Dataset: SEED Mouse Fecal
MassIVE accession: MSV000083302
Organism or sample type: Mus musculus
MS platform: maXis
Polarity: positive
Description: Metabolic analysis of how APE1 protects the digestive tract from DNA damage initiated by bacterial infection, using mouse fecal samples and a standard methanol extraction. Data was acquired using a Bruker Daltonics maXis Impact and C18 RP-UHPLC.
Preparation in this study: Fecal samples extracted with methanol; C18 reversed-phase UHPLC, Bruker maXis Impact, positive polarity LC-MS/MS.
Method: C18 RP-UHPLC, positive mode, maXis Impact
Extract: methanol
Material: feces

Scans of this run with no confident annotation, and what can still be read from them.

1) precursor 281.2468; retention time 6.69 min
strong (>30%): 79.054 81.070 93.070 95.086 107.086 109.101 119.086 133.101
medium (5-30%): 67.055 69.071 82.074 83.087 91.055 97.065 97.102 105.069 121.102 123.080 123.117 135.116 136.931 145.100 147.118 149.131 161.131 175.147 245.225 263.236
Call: Tentatively the lipid FA 18:1;O (C18H34O3, [M+H-H2O]+). (p = 0.56).
Peaks: 263.236 = C18H31O+ (loss of H2O); 245.225 = C18H29+ (loss of 2 H2O); 149.131 = C11H17+; 147.118 = C11H15+; 145.100 = C11H13+; 135.116 = C10H15+; 133.101 = C10H13+; 123.117 = C9H15+; 123.080 = C8H11O+; 121.102 = C9H13+; 119.086 = C9H11+; 109.101 = C8H13+; 107.086 = C8H11+; 105.069 = C8H9+; 97.102 = C7H13+; 97.065 = C6H9O+; 95.086 = C7H11+; 93.070 = C7H9+; 91.055 = C7H7+; 83.087 = C6H11+; 81.070 = C6H9+; 79.054 = C6H7+; 69.071 = C5H9+; 67.055 = C5H7+

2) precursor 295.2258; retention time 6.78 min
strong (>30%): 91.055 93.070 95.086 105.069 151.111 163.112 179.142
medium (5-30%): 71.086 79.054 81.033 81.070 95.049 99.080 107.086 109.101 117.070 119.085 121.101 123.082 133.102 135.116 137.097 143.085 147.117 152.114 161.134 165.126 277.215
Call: Tentatively the lipid FA 18:3;O (C18H30O3, [M+H]+). (p = 0.68).
Peaks: 277.215 = C18H29O2+ (loss of H2O); 179.142 = C12H19O+; 165.126 = C11H17O+; 163.112 = C11H15O+; 161.134 = C12H17+; 151.111 = C10H15O+; 147.117 = C11H15+; 143.085 = C11H11+; 137.097 = C9H13O+; 135.116 = C10H15+; 133.102 = C10H13+; 123.082 = C8H11O+; 121.101 = C9H13+; 119.085 = C9H11+; 117.070 = C9H9+; 109.101 = C8H13+; 107.086 = C8H11+; 105.069 = C8H9+; 99.080 = C6H11O+; 95.086 = C7H11+; 95.049 = C6H7O+; 93.070 = C7H9+; 91.055 = C7H7+; 81.070 = C6H9+; 81.033 = C5H5O+; 79.054 = C6H7+; 71.086 = C5H11+

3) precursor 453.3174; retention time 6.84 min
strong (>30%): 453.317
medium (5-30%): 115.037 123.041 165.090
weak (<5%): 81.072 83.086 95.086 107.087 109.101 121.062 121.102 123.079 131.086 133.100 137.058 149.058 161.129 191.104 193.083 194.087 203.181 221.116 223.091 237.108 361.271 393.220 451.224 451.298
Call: Tentative composition C24H46NaO6+. A better scan would help confirm this. (p = 0.78).
Peaks: 453.317 = precursor; 237.108 = C11H18NaO4+; 203.181 = C15H23+; 193.083 = C9H14NaO3+; 191.104 = C10H16NaO2+; 137.058 = C6H10NaO2+; 131.086 = C10H11+; 123.041 = C5H8NaO2+; 121.102 = C9H13+; 121.062 = C6H10NaO+; 115.037 = C3H8NaO3+; 109.101 = C8H13+; 107.087 = C8H11+; 95.086 = C7H11+; 83.086 = C6H11+; 81.072 = C6H9+
Structure candidates for C24H46O6 [M+Na]+, most likely first: Sorbitan stearate, CCCCCCCCCCCCCCCCCC(=O)OCC(O)C1OCC(O)C1O, p=0.20; not listed, p=0.80

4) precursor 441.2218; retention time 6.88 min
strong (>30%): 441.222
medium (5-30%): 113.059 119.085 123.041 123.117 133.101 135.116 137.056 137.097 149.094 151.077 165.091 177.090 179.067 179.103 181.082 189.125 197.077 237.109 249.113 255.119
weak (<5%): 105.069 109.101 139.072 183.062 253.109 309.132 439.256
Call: Tentative composition C24H34NaO6+. A better scan would help confirm this. (p = 0.87).
Peaks: 441.222 = precursor; 255.119 = C11H20NaO5+; 253.109 = C13H17O5+; 237.109 = C11H18NaO4+; 197.077 = C8H14NaO4+; 189.125 = C11H18NaO+; 183.062 = C7H12NaO4+; 181.082 = C8H14NaO3+; 179.103 = C9H16NaO2+; 179.067 = C8H12NaO3+; 165.091 = C10H13O2+; 151.077 = C9H11O2+; 139.072 = C6H12NaO2+; 137.097 = C9H13O+; 137.056 = C6H10NaO2+; 133.101 = C10H13+; 123.117 = C9H15+; 123.041 = C5H8NaO2+; 109.101 = C8H13+

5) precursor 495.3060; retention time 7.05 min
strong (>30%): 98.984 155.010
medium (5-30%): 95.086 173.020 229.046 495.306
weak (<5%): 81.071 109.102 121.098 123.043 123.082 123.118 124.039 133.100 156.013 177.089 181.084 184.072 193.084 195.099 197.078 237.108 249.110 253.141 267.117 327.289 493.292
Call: C24H48O8P+; most likely C24H47O8P as [M+H]+. No structure assigned. Class: Glycerophospholipids. (p = 0.94).
Peaks: 495.306 = precursor; 327.289 = C20H39O3+; 229.046 = C6H14O7P+; 173.020 = C3H10O6P+; 155.010 = C3H8O5P+; 109.102 = C8H13+; 98.984 = H4O4P+; 95.086 = C7H11+

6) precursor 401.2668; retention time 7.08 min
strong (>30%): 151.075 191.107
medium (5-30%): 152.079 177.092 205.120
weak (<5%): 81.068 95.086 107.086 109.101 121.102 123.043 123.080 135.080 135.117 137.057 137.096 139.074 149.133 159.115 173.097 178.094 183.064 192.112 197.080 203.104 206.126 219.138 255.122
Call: Tentatively 11'-carboxy-gamma-tocotrienol, CC(=CCCC1(C)CCc2cc(O)c(C)c(C)c2O1)CCC=C(C)CCC(=O)O (C25H36O4, [M+H]+). Class: Prenol lipids. (p = 0.56).
Peaks: 191.107 = C12H15O2+; 177.092 = C11H13O2+; 151.075 = C9H11O2+; 135.117 = C10H15+
Structure candidates for C25H36O4 [M+H]+, most likely first: 11'-carboxy-gamma-tocotrienol, CC(=CCCC1(C)CCc2cc(O)c(C)c(C)c2O1)CCC=C(C)CCC(=O)O, p=0.56; not listed, p=0.44

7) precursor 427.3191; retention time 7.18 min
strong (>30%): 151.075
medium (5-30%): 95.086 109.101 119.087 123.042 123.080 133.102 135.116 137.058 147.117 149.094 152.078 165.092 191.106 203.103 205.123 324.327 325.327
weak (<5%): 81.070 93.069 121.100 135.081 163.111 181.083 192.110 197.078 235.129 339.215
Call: The ion is C28H43O3+. A better scan would help confirm this. (p = 0.94).
Peaks: 205.123 = C13H17O2+; 191.106 = C12H15O2+; 165.092 = C10H13O2+; 163.111 = C11H15O+; 151.075 = C9H11O2+; 147.117 = C11H15+; 137.058 = C8H9O2+; 135.116 = C10H15+; 135.081 = C9H11O+; 133.102 = C10H13+; 123.080 = C8H11O+; 121.100 = C9H13+; 119.087 = C9H11+; 109.101 = C8H13+; 95.086 = C7H11+; 93.069 = C7H9+; 81.070 = C6H9+

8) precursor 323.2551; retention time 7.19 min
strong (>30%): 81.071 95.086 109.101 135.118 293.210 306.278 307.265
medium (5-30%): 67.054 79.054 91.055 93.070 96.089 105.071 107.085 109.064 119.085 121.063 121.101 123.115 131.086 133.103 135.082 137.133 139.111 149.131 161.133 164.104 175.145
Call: Tentative composition C18H36NaO3+. A better scan would help confirm this. (p = 0.83).
Peaks: 293.210 = C16H30NaO3+ (loss of C2H6); 161.133 = C12H17+; 137.133 = C10H17+; 135.118 = C10H15+; 133.103 = C10H13+; 121.101 = C9H13+; 121.063 = C6H10NaO+; 119.085 = C9H11+; 109.101 = C8H13+; 109.064 = C7H9O+; 107.085 = C8H11+; 105.071 = C8H9+; 95.086 = C7H11+; 93.070 = C7H9+; 91.055 = C7H7+; 81.071 = C6H9+; 67.054 = C5H7+
Structure candidates for C18H36O3 [M+Na]+, most likely first: 10(S)-Hydroxyoctadecanoic acid, CCCCCCCCC(O)CCCCCCCCC(=O)O, p=0.05; 18-hydroxyoctadecanoic acid, O=C(O)CCCCCCCCCCCCCCCCCO, p=0.03; 8-hydroxyoctadecanoic acid, CCCCCCCCCCC(O)CCCCCCC(=O)O, p=0.03; 9-hydroxy-octadecanoate, CCCCCCCCCC(O)CCCCCCCC(=O)O, p=0.03; not listed, p=0.86

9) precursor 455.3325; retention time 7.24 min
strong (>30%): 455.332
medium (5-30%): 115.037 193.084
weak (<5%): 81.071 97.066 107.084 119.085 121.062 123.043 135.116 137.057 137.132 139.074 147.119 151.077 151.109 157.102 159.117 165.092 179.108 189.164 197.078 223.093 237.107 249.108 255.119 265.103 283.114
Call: Tentative composition C24H48NaO6+. A better scan would help confirm this. (p = 0.77).
Peaks: 455.332 = precursor; 255.119 = C11H20NaO5+; 197.078 = C8H14NaO4+; 189.164 = C14H21+; 179.108 = C11H15O2+; 165.092 = C10H13O2+; 159.117 = C12H15+; 157.102 = C12H13+; 151.109 = C8H16NaO+; 151.077 = C9H11O2+; 137.057 = C6H10NaO2+; 121.062 = C6H10NaO+; 119.085 = C9H11+; 115.037 = C3H8NaO3+; 97.066 = C6H9O+; 81.071 = C6H9+

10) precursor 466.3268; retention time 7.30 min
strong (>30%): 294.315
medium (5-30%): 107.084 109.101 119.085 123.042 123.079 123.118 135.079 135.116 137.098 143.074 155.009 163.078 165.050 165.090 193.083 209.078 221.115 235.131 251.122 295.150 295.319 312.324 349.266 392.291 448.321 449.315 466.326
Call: Tentatively the lipid LPE O-18:1 (C23H48NO6P, [M+H]+). (p = 0.63).
Peaks: 466.326 = precursor; 448.321 = C23H47NO5P+ (loss of H2O); 392.291 = C20H43NO4P+ (loss of C3H6O2); 312.324 = C20H42NO+; 294.315 = C20H40N+; 235.131 = C14H19O3+; 221.115 = C13H17O3+; 165.090 = C10H13O2+; 137.098 = C9H13O+; 135.116 = C10H15+; 135.079 = C9H11O+; 123.118 = C9H15+; 123.079 = C8H11O+; 119.085 = C9H11+; 109.101 = C8H13+; 107.084 = C8H11+

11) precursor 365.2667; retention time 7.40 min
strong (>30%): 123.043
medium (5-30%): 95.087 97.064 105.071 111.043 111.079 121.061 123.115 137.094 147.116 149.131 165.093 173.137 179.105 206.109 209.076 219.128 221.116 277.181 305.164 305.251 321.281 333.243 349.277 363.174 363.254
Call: Tentative composition C22H37O4+. A better scan would help confirm this. (p = 0.89).
Peaks: 333.243 = C21H33O3+ (loss of CH4O); 321.281 = C21H37O2+ (loss of CO2); 305.251 = C20H33O2+ (loss of C2H4O2); 277.181 = C17H25O3+ (loss of C5H12O); 221.116 = C13H17O3+; 165.093 = C10H13O2+; 149.131 = C11H17+; 147.116 = C11H15+; 123.115 = C9H15+; 123.043 = C7H7O2+; 111.079 = C7H11O+; 111.043 = C6H7O2+; 105.071 = C8H9+; 97.064 = C6H9O+; 95.087 = C7H11+

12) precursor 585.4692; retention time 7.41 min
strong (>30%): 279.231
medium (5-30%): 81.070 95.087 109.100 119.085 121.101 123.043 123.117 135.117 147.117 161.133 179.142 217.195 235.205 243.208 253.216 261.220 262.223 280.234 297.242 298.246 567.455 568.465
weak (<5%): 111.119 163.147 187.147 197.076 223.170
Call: Tentative composition C34H65O7+.
Peaks: 297.242 = C18H33O3+; 279.231 = C18H31O2+; 261.220 = C18H29O+; 253.216 = C16H29O2+; 243.208 = C18H27+; 235.205 = C16H27O+; 223.170 = C14H23O2+; 217.195 = C16H25+; 187.147 = C14H19+; 179.142 = C12H19O+; 163.147 = C12H19+; 161.133 = C12H17+; 147.117 = C11H15+; 135.117 = C10H15+; 123.117 = C9H15+; 123.043 = C7H7O2+; 121.101 = C9H13+; 119.085 = C9H11+; 109.100 = C8H13+; 95.087 = C7H11+; 81.070 = C6H9+

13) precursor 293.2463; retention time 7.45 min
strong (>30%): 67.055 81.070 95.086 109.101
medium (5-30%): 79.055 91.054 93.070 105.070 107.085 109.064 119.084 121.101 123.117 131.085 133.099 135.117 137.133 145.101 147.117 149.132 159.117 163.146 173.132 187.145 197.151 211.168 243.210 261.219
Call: Tentatively the lipid FA 18:3 methyl ester (C19H32O2, [M+H]+). (p = 0.83).
Peaks: 261.219 = C18H29O+ (loss of CH4O); 243.210 = C18H27+ (loss of CH6O2); 211.168 = C13H23O2+ (loss of C6H10); 159.117 = C12H15+; 149.132 = C11H17+; 147.117 = C11H15+; 145.101 = C11H13+; 137.133 = C10H17+; 135.117 = C10H15+; 133.099 = C10H13+; 131.085 = C10H11+; 123.117 = C9H15+; 121.101 = C9H13+; 119.084 = C9H11+; 109.101 = C8H13+; 109.064 = C7H9O+; 107.085 = C8H11+; 105.070 = C8H9+; 95.086 = C7H11+; 93.070 = C7H9+; 91.054 = C7H7+; 81.070 = C6H9+; 79.055 = C6H7+; 67.055 = C5H7+

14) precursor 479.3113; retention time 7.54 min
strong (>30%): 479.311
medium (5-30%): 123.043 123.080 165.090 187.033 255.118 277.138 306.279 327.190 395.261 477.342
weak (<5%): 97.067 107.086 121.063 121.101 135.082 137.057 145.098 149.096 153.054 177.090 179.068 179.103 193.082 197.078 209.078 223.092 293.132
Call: Small ions: 97.067 C6H9O+. Candidate ion formulas, none certain: C26H43N2O6+ (95% of fragment height). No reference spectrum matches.

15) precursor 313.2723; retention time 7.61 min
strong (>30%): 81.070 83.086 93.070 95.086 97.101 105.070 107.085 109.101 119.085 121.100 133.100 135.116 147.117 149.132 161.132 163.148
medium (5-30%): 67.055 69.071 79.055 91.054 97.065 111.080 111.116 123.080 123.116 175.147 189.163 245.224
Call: Tentatively the lipid FA 18:1;O methyl ester (C19H36O3, [M+H]+). A better scan would help confirm this. (p = 0.56).
Peaks: 245.224 = C18H29+ (loss of CH8O3); 163.148 = C12H19+; 161.132 = C12H17+; 149.132 = C11H17+; 147.117 = C11H15+; 135.116 = C10H15+; 133.100 = C10H13+; 123.116 = C9H15+; 123.080 = C8H11O+; 121.100 = C9H13+; 119.085 = C9H11+; 111.116 = C8H15+; 111.080 = C7H11O+; 109.101 = C8H13+; 107.085 = C8H11+; 105.070 = C8H9+; 97.101 = C7H13+; 97.065 = C6H9O+; 95.086 = C7H11+; 93.070 = C7H9+; 91.054 = C7H7+; 83.086 = C6H11+; 81.070 = C6H9+; 79.055 = C6H7+; 69.071 = C5H9+; 67.055 = C5H7+

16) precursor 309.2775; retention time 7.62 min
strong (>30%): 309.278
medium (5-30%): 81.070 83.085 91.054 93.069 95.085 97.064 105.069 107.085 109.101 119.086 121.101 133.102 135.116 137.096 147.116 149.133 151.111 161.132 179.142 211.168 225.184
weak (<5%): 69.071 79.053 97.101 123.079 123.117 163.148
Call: Tentative composition C20H37O2+. A better scan would help confirm this. (p = 0.76).
Peaks: 309.278 = precursor; 225.184 = C14H25O2+ (loss of C6H12); 211.168 = C13H23O2+ (loss of C7H14); 179.142 = C12H19O+; 163.148 = C12H19+; 161.132 = C12H17+; 151.111 = C10H15O+; 149.133 = C11H17+; 147.116 = C11H15+; 137.096 = C9H13O+; 135.116 = C10H15+; 133.102 = C10H13+; 123.117 = C9H15+; 123.079 = C8H11O+; 121.101 = C9H13+; 119.086 = C9H11+; 109.101 = C8H13+; 107.085 = C8H11+; 105.069 = C8H9+; 97.101 = C7H13+; 97.064 = C6H9O+; 95.085 = C7H11+; 93.069 = C7H9+; 91.054 = C7H7+; 83.085 = C6H11+; 81.070 = C6H9+; 79.053 = C6H7+; 69.071 = C5H9+

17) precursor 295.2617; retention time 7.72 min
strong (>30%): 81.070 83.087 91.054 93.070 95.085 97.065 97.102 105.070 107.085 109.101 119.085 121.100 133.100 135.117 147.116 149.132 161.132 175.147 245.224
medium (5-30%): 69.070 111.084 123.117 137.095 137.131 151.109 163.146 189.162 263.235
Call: C19H35O2+; most likely C19H34O2 as [M+H]+. No structure assigned. Class: Fatty Acyls. (p = 0.84).
Peaks: 263.235 = C18H31O+ (loss of CH4O); 245.224 = C18H29+ (loss of CH6O2); 161.132 = C12H17+; 149.132 = C11H17+; 147.116 = C11H15+; 137.131 = C10H17+; 137.095 = C9H13O+; 135.117 = C10H15+; 133.100 = C10H13+; 123.117 = C9H15+; 121.100 = C9H13+; 119.085 = C9H11+; 109.101 = C8H13+; 107.085 = C8H11+; 105.070 = C8H9+; 97.102 = C7H13+; 97.065 = C6H9O+; 95.085 = C7H11+; 93.070 = C7H9+; 91.054 = C7H7+; 83.087 = C6H11+; 81.070 = C6H9+; 69.070 = C5H9+

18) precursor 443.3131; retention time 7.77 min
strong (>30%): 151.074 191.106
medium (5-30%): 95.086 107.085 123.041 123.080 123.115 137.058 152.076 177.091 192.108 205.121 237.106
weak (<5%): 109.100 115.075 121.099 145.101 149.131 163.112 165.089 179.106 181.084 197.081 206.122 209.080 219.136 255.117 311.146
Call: Tentatively CC(=CCCC1(C)CCc2c(C)c(O)cc(C)c2O1)CCC=C(C)CCCC(C)C(=O)O or a related isomer (C28H42O4, [M+H]+). Class: Prenol lipids. (p = 0.51).
Peaks: 219.136 = C14H19O2+; 209.080 = C11H13O4+; 205.121 = C13H17O2+; 197.081 = C10H13O4+; 191.106 = C12H15O2+; 177.091 = C11H13O2+; 151.074 = C9H11O2+; 137.058 = C8H9O2+; 123.115 = C9H15+; 123.080 = C8H11O+; 109.100 = C8H13+; 107.085 = C8H11+; 95.086 = C7H11+
Structure candidates for C28H42O4 [M+H]+, most likely first: CC(=CCCC1(C)CCc2c(C)c(O)cc(C)c2O1)CCC=C(C)CCCC(C)C(=O)O, p=0.08; COc1cc(C)c2c(c1)CCC(C)(CCC=C(C)CCC=C(C)CCCC(C)C(=O)O)O2, p=0.08; CC(=CCCC1(C)CCc2cc(O)c(C)c(C)c2O1)CCC=C(C)CCCC(C)C(=O)O (in silico), p=0.07; COC(=O)C(C)CCCC(C)=CCCC(C)=CCCC1(C)CCc2cc(O)cc(C)c2O1, p=0.04; not listed, p=0.73

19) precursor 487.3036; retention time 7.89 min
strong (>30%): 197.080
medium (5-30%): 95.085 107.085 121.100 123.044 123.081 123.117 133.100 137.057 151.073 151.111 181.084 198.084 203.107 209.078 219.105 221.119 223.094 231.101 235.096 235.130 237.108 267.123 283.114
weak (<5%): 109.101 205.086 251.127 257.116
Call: Tentative composition C29H43O6+. (p = 0.75).
Peaks: 267.123 = C14H19O5+; 257.116 = C16H17O3+; 251.127 = C14H19O4+; 235.130 = C14H19O3+; 235.096 = C13H15O4+; 231.101 = C14H15O3+; 221.119 = C13H17O3+; 205.086 = C12H13O3+; 203.107 = C13H15O2+; 197.080 = C10H13O4+; 151.111 = C10H15O+; 133.100 = C10H13+; 123.117 = C9H15+; 123.081 = C8H11O+; 123.044 = C7H7O2+; 121.100 = C9H13+; 109.101 = C8H13+; 107.085 = C8H11+; 95.085 = C7H11+
